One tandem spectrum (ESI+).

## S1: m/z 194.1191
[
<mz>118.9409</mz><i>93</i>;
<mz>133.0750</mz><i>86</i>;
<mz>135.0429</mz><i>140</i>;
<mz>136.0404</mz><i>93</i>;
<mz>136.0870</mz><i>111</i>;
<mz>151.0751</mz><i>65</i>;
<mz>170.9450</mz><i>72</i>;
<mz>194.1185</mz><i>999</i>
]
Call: Best ion formula, uncertain: C11H16NO2+. A better scan would help confirm this. Retention time: 10.1 min.

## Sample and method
Organism or sample type: Mus musculus
Mass spectrometer: maXis
Preparation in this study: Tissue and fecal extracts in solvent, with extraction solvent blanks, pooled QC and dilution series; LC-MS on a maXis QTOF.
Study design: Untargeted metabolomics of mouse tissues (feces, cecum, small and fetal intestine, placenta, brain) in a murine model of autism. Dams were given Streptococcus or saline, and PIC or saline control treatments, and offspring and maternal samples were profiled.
Dataset: CalTech murine model autism study
Accession: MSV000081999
